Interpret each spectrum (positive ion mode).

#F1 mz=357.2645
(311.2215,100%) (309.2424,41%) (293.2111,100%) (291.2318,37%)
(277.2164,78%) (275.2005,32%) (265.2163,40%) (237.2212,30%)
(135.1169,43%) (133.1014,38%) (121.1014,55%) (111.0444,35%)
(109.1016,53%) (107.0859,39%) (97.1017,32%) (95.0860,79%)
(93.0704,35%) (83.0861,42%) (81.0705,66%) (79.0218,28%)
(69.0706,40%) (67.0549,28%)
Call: Ion C20H37O5+, likely [M+H]+ of C20H36O5; structure open. (p = 0.89). tR 11.1 min.
Fragment ions: 67.0549 = C5H7+; 69.0706 = C5H9+; 81.0705 = C6H9+; 83.0861 = C6H11+; 93.0704 = C7H9+; 95.0860 = C7H11+; 97.1017 = C7H13+; 107.0859 = C8H11+; 109.1016 = C8H13+; 111.0444 = C6H7O2+; 121.1014 = C9H13+; 133.1014 = C10H13+; 135.1169 = C10H15+; 237.2212 = C16H29O+ (C4H8O4 lost); 265.2163 = C17H29O2+ (C3H8O3 lost); 275.2005 = C18H27O2+ (C2H10O3 lost); 277.2164 = C18H29O2+ (C2H8O3 lost); 291.2318 = C19H31O2+ (CH6O3 lost); 293.2111 = C18H29O3+ (C2H8O2 lost); 309.2424 = C19H33O3+ (CH4O2 lost); 311.2215 = C18H31O4+ (C2H6O lost)

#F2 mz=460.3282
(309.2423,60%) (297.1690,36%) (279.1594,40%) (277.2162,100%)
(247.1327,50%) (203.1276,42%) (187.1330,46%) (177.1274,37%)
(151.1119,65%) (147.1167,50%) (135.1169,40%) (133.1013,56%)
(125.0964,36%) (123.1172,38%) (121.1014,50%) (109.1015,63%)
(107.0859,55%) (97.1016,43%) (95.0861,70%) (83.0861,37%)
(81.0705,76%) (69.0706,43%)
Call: Ion C24H46NO7+, likely [M+NH4]+ of C24H42O7; structure open. (p = 0.84). tR 11.1 min.
Fragment ions: 69.0706 = C5H9+; 81.0705 = C6H9+; 83.0861 = C6H11+; 95.0861 = C7H11+; 97.1016 = C7H13+; 107.0859 = C8H11+; 109.1015 = C8H13+; 121.1014 = C9H13+; 123.1172 = C9H15+; 125.0964 = C8H13O+; 133.1013 = C10H13+; 135.1169 = C10H15+; 147.1167 = C11H15+; 151.1119 = C10H15O+; 177.1274 = C12H17O+; 187.1330 = C10H19O3+; 203.1276 = C10H19O4+; 247.1327 = C15H19O3+; 309.2423 = C19H33O3+ (C5H13NO4 lost)

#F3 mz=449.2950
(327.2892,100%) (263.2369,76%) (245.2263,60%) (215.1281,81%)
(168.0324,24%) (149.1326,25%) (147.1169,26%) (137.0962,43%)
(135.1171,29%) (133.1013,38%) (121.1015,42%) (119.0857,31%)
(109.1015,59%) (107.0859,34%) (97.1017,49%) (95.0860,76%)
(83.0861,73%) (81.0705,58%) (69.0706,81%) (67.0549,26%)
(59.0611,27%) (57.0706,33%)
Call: Candidate ion formulas, none certain: C23H45O6S+, score 0.19. Low-mass fragments fit 149.1326 C11H17+, 147.1169 C11H15+, 135.1171 C10H15+, 133.1013 C10H13+, 121.1015 C9H13+, 119.0857 C9H11+, 109.1015 C8H13+, 107.0859 C8H11+, 97.1017 C7H13+, 95.0860 C7H11+, 83.0861 C6H11+, 81.0705 C6H9+, 69.0706 C5H9+, 67.0549 C5H7+, 59.0611 C2H7N2+, 57.0706 C4H9+. tR 11.1 min.

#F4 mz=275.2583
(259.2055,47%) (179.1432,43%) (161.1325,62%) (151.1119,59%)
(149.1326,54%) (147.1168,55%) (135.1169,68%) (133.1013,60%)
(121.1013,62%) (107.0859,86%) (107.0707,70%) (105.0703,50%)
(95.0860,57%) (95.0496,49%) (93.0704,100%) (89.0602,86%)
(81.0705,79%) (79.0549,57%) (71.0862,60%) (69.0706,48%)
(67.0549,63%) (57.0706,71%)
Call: [M+H]+ of C16H34O3; a weak lead is 2-(2-dodecoxyethoxy)ethanol, CCCCCCCCCCCCOCCOCCO or something close to it. A better scan would help confirm this. (p = 0.51). tR 11.2 min.
Fragment ions: 57.0706 = C4H9+; 67.0549 = C5H7+; 69.0706 = C5H9+; 71.0862 = C5H11+; 79.0549 = C6H7+ (C10H28O3 lost); 81.0705 = C6H9+ (C10H26O3 lost); 93.0704 = C7H9+ (C9H26O3 lost); 95.0860 = C7H11+ (C9H24O3 lost); 107.0707 = C4H11O3+ (C12H24 lost); 107.0859 = C8H11+ (C8H24O3 lost); 121.1013 = C9H13+ (C7H22O3 lost); 135.1169 = C10H15+ (C6H20O3 lost); 149.1326 = C11H17+ (C5H18O3 lost)
Candidates for C16H34O3 [M+H]+, with the chance of each: 2-(2-dodecoxyethoxy)ethanol, CCCCCCCCCCCCOCCOCCO, p=51%; other, p=49%

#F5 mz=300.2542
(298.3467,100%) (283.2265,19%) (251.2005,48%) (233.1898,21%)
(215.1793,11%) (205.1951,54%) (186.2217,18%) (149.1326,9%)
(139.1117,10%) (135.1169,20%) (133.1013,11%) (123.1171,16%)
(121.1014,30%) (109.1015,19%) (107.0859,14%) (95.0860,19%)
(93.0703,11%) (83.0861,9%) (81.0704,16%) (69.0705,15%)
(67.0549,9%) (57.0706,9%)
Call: Ion C17H34NO3+, likely [M+NH4]+ of C17H30O3; structure open. (p = 0.99). tR 11.0 min.
Fragment ions: 57.0706 = C4H9+; 67.0549 = C5H7+; 69.0705 = C5H9+; 81.0704 = C6H9+; 83.0861 = C6H11+; 93.0703 = C7H9+; 95.0860 = C7H11+; 107.0859 = C8H11+ (C9H23NO3 lost); 109.1015 = C8H13+ (C9H21NO3 lost); 121.1014 = C9H13+ (C8H21NO3 lost); 123.1171 = C9H15+ (C8H19NO3 lost); 133.1013 = C10H13+ (C7H21NO3 lost); 135.1169 = C10H15+ (C7H19NO3 lost); 139.1117 = C9H15O+ (C8H19NO2 lost); 149.1326 = C11H17+ (C6H17NO3 lost); 186.2217 = C12H28N+ (C5H6O3 lost); 205.1951 = C15H25+ (C2H9NO3 lost); 215.1793 = C16H23+ (CH11NO3 lost); 233.1898 = C16H25O+ (CH9NO2 lost); 251.2005 = C16H27O2+ (CH7NO lost); 283.2265 = C17H31O3+ (NH3 lost)

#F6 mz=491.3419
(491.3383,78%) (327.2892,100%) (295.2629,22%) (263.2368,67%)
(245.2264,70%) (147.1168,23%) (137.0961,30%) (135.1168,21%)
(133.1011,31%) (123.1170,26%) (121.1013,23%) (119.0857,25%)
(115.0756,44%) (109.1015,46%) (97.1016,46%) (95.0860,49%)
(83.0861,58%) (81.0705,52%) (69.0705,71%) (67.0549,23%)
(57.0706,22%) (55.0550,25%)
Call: Best ion formula, uncertain: C26H51O6S+. (p = 0.51). tR 11.2 min.
Fragment ions: 55.0550 = C4H7+; 57.0706 = C4H9+; 67.0549 = C5H7+; 69.0705 = C5H9+; 81.0705 = C6H9+; 83.0861 = C6H11+; 95.0860 = C7H11+; 97.1016 = C7H13+; 109.1015 = C8H13+; 115.0756 = C6H11O2+; 119.0857 = C9H11+; 121.1013 = C9H13+; 123.1170 = C9H15+; 133.1011 = C10H13+; 135.1168 = C10H15+; 137.0961 = C9H13O+; 147.1168 = C11H15+; 245.2264 = C18H29+; 263.2368 = C18H31O+; 295.2629 = C19H35O2+ (C7H16O4S lost); 327.2892 = C20H39O3+ (C6H12O3S lost); 491.3383 = C26H51O6S+ (precursor)

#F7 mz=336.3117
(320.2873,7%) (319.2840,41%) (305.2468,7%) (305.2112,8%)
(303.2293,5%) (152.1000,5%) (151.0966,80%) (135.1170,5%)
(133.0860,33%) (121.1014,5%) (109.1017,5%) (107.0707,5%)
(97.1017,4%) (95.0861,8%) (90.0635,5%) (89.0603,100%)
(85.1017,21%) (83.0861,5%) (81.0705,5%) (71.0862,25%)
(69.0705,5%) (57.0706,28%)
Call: [M+NH4]+ of C18H38O4; a weak lead is Triethylene Glycol Monododecyl Ether, CCCCCCCCCCCCOCCOCCOCCO or something close to it. (p = 0.69). tR 11.2 min.
Fragment ions: 57.0706 = C4H9+; 69.0705 = C5H9+; 71.0862 = C5H11+; 81.0705 = C6H9+; 83.0861 = C6H11+; 85.1017 = C6H13+; 95.0861 = C7H11+; 97.1017 = C7H13+; 107.0707 = C4H11O3+; 109.1017 = C8H13+; 121.1014 = C9H13+; 135.1170 = C10H15+; 151.0966 = C6H15O4+ (C12H27N lost); 319.2840 = C18H39O4+ (NH3 lost)
Candidates for C18H38O4 [M+NH4]+, with the chance of each: Triethylene Glycol Monododecyl Ether, CCCCCCCCCCCCOCCOCCOCCO, p=69%; 2-[2-[2-(10-methylundecoxy)ethoxy]ethoxy]ethanol, CC(C)CCCCCCCCCOCCOCCOCCO, p=6%; 2-[2-[2-(3-methylundecoxy)ethoxy]ethoxy]ethanol, CCCCCCCCC(C)CCOCCOCCOCCO, p=5%; 2-[2-[2-(9-methylundecoxy)ethoxy]ethoxy]ethanol, CCC(C)CCCCCCCCOCCOCCOCCO, p=4%; 2-[2-[2-(5-methylundecoxy)ethoxy]ethoxy]ethanol, CCCCCCC(C)CCCCOCCOCCOCCO, p=3%; other, p=13%

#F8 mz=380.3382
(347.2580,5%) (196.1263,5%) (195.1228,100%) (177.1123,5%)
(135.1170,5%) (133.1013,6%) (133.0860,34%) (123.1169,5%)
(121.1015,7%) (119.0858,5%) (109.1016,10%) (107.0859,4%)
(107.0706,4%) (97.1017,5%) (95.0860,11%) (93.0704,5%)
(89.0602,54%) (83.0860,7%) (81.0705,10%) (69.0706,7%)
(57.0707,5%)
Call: [M+NH4]+ of C20H42O5; a weak lead is 3,6,9,12-Tetraoxatetracosan-1-ol, CCCCCCCCCCCCOCCOCCOCCOCCO or something close to it. (p = 0.54). tR 11.1 min.
Fragment ions: 57.0707 = C4H9+; 69.0706 = C5H9+; 81.0705 = C6H9+; 83.0860 = C6H11+; 93.0704 = C7H9+; 95.0860 = C7H11+; 97.1017 = C7H13+; 107.0706 = C4H11O3+; 107.0859 = C8H11+; 109.1016 = C8H13+; 119.0858 = C9H11+; 121.1015 = C9H13+; 123.1169 = C9H15+; 133.1013 = C10H13+; 135.1170 = C10H15+; 195.1228 = C8H19O5+ (C12H27N lost)
Candidates for C20H42O5 [M+NH4]+, with the chance of each: 3,6,9,12-Tetraoxatetracosan-1-ol, CCCCCCCCCCCCOCCOCCOCCOCCO, p=54%; other, p=46%

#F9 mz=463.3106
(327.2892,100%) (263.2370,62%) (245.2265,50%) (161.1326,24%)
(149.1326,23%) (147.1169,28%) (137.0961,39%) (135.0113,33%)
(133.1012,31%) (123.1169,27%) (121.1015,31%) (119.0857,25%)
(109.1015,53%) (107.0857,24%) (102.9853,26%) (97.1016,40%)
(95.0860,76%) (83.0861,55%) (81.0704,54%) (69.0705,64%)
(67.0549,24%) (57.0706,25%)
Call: Candidate ion formulas, none certain: C24H47O6S+, score 0.19. Low-mass fragments fit 161.1326 C12H17+, 149.1326 C11H17+, 147.1169 C11H15+, 133.1012 C10H13+, 123.1169 C9H15+, 121.1015 C9H13+, 119.0857 C9H11+, 109.1015 C8H13+, 107.0857 C8H11+, 97.1016 C7H13+, 95.0860 C7H11+, 83.0861 C6H11+, 81.0704 C6H9+, 69.0705 C5H9+, 67.0549 C5H7+, 57.0706 C4H9+. tR 11.1 min.

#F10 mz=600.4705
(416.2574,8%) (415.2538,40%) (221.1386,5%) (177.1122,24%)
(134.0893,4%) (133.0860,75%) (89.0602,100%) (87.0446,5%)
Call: [M+NH4]+ of C30H62O10; probably Polidocanol, CCCCCCCCCCCCOCCOCCOCCOCCOCCOCCOCCOCCOCCO or a near isomer. (p = 0.71). tR 11.0 min.
Fragment ions: 87.0446 = C4H7O2+; 89.0602 = C4H9O2+; 133.0860 = C6H13O3+; 177.1122 = C8H17O4+; 221.1386 = C10H21O5+; 415.2538 = C18H39O10+ (C12H27N lost)
Candidates for C30H62O10 [M+NH4]+, with the chance of each: Polidocanol, CCCCCCCCCCCCOCCOCCOCCOCCOCCOCCOCCOCCOCCO, p=71%; other, p=29%

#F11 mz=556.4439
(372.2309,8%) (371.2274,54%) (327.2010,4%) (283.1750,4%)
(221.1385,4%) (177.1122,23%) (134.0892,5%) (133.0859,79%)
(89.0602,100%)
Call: [M+NH4]+ of C28H58O9; probably Octaethylene glycol monododecyl ether, CCCCCCCCCCCCOCCOCCOCCOCCOCCOCCOCCOCCO or a near isomer. (p = 0.73). tR 11.0 min.
Fragment ions: 89.0602 = C4H9O2+; 133.0859 = C6H13O3+; 177.1122 = C8H17O4+; 221.1385 = C10H21O5+; 283.1750 = C12H27O7+; 327.2010 = C14H31O8+; 371.2274 = C16H35O9+ (C12H27N lost)
Candidates for C28H58O9 [M+NH4]+, with the chance of each: Octaethylene glycol monododecyl ether, CCCCCCCCCCCCOCCOCCOCCOCCOCCOCCOCCOCCO, p=73%; other, p=27%

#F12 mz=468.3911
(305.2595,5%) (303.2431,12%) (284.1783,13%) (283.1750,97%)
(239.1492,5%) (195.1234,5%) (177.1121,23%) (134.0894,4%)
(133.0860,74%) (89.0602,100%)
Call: Ion C24H54NO7+, likely [M+NH4]+ of C24H50O7; structure open. Class: Organooxygen compounds. (p = 0.82). tR 11.0 min.
Fragment ions: 195.1234 = C8H19O5+; 239.1492 = C10H23O6+; 283.1750 = C12H27O7+ (C12H27N lost)
Candidates for C24H50O7 [M+NH4]+, with the chance of each: Hexaethylene glycol monododecyl ether, CCCCCCCCCCCCOCCOCCOCCOCCOCCOCCO, p=38%; CCCCCCCCCCC(C)OCCOCCOCCOCCOCCOCCO (in silico), p=5%; other, p=57%

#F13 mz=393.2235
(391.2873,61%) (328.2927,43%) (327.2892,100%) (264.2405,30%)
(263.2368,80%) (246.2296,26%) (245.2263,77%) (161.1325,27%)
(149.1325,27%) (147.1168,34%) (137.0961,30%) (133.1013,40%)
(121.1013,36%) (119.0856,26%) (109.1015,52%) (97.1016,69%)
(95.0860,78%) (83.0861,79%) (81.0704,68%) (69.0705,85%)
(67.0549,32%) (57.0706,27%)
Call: Best ion formula, uncertain: C20H34NaO6+. Another ion of the same compound would help confirm this. (p = 0.51). tR 11.0 min.
Fragment ions: 57.0706 = C4H9+; 67.0549 = C5H7+; 69.0705 = C5H9+; 81.0704 = C6H9+; 83.0861 = C6H11+; 95.0860 = C7H11+; 97.1016 = C7H13+; 109.1015 = C8H13+; 119.0856 = C9H11+; 121.1013 = C9H13+; 133.1013 = C10H13+; 137.0961 = C9H13O+; 147.1168 = C11H15+; 149.1325 = C11H17+; 161.1325 = C12H17+; 245.2263 = C18H29+ (C2H5NaO6 lost); 263.2368 = C18H31O+ (C2H3NaO5 lost)

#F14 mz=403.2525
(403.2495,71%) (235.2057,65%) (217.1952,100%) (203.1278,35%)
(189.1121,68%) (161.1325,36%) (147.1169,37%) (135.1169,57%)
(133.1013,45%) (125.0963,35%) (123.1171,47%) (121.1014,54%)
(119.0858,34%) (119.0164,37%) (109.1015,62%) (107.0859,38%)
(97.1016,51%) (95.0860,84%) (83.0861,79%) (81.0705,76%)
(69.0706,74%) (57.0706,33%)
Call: Candidate ion formulas, none certain: C21H39O5S+, score 0.28. Low-mass fragments fit 161.1325 C12H17+, 147.1169 C11H15+, 135.1169 C10H15+, 133.1013 C10H13+, 123.1171 C9H15+, 121.1014 C9H13+, 119.0858 C9H11+, 109.1015 C8H13+, 107.0859 C8H11+, 97.1016 C7H13+, 95.0860 C7H11+, 83.0861 C6H11+, 81.0705 C6H9+, 69.0706 C5H9+, 57.0706 C4H9+. tR 11.1 min.

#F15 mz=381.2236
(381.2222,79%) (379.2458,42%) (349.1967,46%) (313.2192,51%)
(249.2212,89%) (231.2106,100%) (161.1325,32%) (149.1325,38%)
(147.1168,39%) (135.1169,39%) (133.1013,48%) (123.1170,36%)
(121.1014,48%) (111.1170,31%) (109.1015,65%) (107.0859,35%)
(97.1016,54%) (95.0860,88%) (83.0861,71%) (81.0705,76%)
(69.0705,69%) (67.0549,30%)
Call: Precursor loses CH4O to 349.1967. Low-mass fragments fit 161.1325 C12H17+, 149.1325 C11H17+, 147.1168 C11H15+, 135.1169 C10H15+, 133.1013 C10H13+, 123.1170 C9H15+, 121.1014 C9H13+, 111.1170 C8H15+, 109.1015 C8H13+, 107.0859 C8H11+, 97.1016 C7H13+, 95.0860 C7H11+, 83.0861 C6H11+, 81.0705 C6H9+, 69.0705 C5H9+, 67.0549 C5H7+. tR 11.0 min.

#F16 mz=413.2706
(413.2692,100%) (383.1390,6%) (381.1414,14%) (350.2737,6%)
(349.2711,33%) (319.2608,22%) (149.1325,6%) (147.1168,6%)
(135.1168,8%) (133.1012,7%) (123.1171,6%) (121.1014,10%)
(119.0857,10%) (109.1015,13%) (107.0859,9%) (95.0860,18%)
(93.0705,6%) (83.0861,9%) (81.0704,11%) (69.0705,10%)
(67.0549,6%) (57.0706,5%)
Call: Low-mass fragments fit 149.1325 C11H17+, 147.1168 C11H15+, 135.1168 C10H15+, 133.1012 C10H13+, 123.1171 C9H15+, 121.1014 C9H13+, 119.0857 C9H11+, 109.1015 C8H13+, 107.0859 C8H11+, 95.0860 C7H11+, 93.0705 C7H9+, 83.0861 C6H11+, 81.0704 C6H9+, 69.0705 C5H9+, 67.0549 C5H7+, 57.0706 C4H9+. tR 11.0 min.

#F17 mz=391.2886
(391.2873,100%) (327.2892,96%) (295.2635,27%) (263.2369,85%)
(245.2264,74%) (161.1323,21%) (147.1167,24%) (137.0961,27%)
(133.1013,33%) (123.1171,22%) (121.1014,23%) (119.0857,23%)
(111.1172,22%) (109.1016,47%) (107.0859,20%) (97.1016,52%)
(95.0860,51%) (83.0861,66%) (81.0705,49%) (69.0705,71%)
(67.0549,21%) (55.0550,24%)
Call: Candidate ion formulas, none certain: C21H43O4S+, score 0.42. Low-mass fragments fit 161.1323 C12H17+, 147.1167 C11H15+, 133.1013 C10H13+, 123.1171 C9H15+, 121.1014 C9H13+, 119.0857 C9H11+, 111.1172 C8H15+, 109.1016 C8H13+, 107.0859 C8H11+, 97.1016 C7H13+, 95.0860 C7H11+, 83.0861 C6H11+, 81.0705 C6H9+, 69.0705 C5H9+, 67.0549 C5H7+, 55.0550 C4H7+. tR 11.0 min.

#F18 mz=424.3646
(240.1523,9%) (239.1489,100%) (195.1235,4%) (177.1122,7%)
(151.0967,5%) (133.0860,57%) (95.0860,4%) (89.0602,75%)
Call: [M+NH4]+ of C22H46O6; probably Laureth-5, CCCCCCCCCCCCOCCOCCOCCOCCOCCO or a near isomer. Class: Organooxygen compounds. (p = 0.76). tR 11.1 min.
Fragment ions: 95.0860 = C7H11+; 151.0967 = C6H15O4+; 195.1235 = C8H19O5+; 239.1489 = C10H23O6+ (C12H27N lost)
Candidates for C22H46O6 [M+NH4]+, with the chance of each: Laureth-5, CCCCCCCCCCCCOCCOCCOCCOCCOCCO, p=48%; CCCCCCCCCCC(C)OCCOCCOCCOCCOCCO, p=17%; CCCCCCCCCC(CC)OCCOCCOCCOCCOCCO, p=9%; CCCCCCCC(CCCC)OCCOCCOCCOCCOCCO, p=4%; other, p=22%

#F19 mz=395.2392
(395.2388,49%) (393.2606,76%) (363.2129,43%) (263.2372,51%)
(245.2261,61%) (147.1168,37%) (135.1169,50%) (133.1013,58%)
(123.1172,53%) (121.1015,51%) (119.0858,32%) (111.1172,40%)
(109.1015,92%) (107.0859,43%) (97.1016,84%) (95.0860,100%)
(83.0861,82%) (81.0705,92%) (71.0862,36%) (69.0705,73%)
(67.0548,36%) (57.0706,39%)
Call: Candidate ion formulas, none certain: C29H31O+, score 0.27. Precursor loses CH4O to 363.2129. Low-mass fragments fit 147.1168 C11H15+, 135.1169 C10H15+, 133.1013 C10H13+, 123.1172 C9H15+, 121.1015 C9H13+, 119.0858 C9H11+, 111.1172 C8H15+, 109.1015 C8H13+, 107.0859 C8H11+, 97.1016 C7H13+, 95.0860 C7H11+, 83.0861 C6H11+, 81.0705 C6H9+, 71.0862 C5H11+, 69.0705 C5H9+, 67.0548 C5H7+, 57.0706 C4H9+. tR 11.3 min.

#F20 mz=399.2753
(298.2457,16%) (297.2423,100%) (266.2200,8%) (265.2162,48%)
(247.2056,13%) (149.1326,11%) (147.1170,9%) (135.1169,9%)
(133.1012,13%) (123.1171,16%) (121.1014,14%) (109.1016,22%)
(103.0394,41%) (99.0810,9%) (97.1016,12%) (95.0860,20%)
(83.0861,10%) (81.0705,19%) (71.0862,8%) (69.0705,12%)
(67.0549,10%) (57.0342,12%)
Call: Ion C22H39O6+, likely [M+H]+ of C22H38O6; structure open. (p = 0.82). tR 11.1 min.
Fragment ions: 57.0342 = C3H5O+; 67.0549 = C5H7+; 69.0705 = C5H9+; 71.0862 = C5H11+; 81.0705 = C6H9+; 83.0861 = C6H11+; 95.0860 = C7H11+; 97.1016 = C7H13+; 99.0810 = C6H11O+; 103.0394 = C4H7O3+; 109.1016 = C8H13+; 121.1014 = C9H13+; 123.1171 = C9H15+; 133.1012 = C10H13+; 135.1169 = C10H15+; 147.1170 = C11H15+; 149.1326 = C11H17+; 247.2056 = C17H27O+ (C5H12O5 lost); 265.2162 = C17H29O2+ (C5H10O4 lost); 297.2423 = C18H33O3+ (C4H6O3 lost)

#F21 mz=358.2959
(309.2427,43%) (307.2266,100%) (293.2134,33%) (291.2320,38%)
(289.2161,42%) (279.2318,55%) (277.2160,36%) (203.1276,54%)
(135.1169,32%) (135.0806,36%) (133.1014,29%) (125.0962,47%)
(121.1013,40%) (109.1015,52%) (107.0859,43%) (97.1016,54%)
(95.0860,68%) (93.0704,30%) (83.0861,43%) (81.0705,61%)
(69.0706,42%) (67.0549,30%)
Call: Best ion formula, uncertain: C20H40NO4+. (p = 0.57). tR 11.0 min.
Fragment ions: 67.0549 = C5H7+; 69.0706 = C5H9+; 81.0705 = C6H9+; 83.0861 = C6H11+; 93.0704 = C7H9+; 95.0860 = C7H11+; 97.1016 = C7H13+; 107.0859 = C8H11+; 109.1015 = C8H13+; 121.1013 = C9H13+; 125.0962 = C8H13O+; 133.1014 = C10H13+; 135.0806 = C9H11O+; 135.1169 = C10H15+; 203.1276 = C10H19O4+ (C10H21N lost); 277.2160 = C18H29O2+ (C2H11NO2 lost); 279.2318 = C18H31O2+ (C2H9NO2 lost); 291.2320 = C19H31O2+ (CH9NO2 lost); 309.2427 = C19H33O3+ (CH7NO lost)

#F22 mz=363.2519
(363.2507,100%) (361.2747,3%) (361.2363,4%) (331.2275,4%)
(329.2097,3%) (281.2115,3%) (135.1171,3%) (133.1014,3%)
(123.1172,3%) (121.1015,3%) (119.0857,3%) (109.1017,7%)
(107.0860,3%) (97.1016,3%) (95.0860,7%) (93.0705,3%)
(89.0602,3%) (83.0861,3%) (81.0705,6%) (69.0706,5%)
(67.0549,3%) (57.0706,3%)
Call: Best ion formula, uncertain: C20H36NaO4+. (p = 0.81). tR 11.2 min.
Fragment ions: 57.0706 = C4H9+; 67.0549 = C5H7+; 69.0706 = C5H9+; 81.0705 = C6H9+; 83.0861 = C6H11+; 93.0705 = C7H9+; 95.0860 = C7H11+; 97.1016 = C7H13+; 107.0860 = C8H11+; 109.1017 = C8H13+; 119.0857 = C9H11+; 121.1015 = C9H13+; 123.1172 = C9H15+; 133.1014 = C10H13+; 135.1171 = C10H15+; 281.2115 = C17H29O3+ (C3H7NaO lost); 363.2507 = C20H36NaO4+ (precursor)

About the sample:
Listed for the study as a whole: Synechococcus, environmental samples
MS platform: Q Exactive HF-X
Preparation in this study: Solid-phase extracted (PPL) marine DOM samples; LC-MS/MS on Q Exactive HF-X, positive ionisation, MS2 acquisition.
Method: positive mode, MS2, Q Exactive HF-X
Project: DOM Interlab-LCMS 2021 - lab 18
Accession: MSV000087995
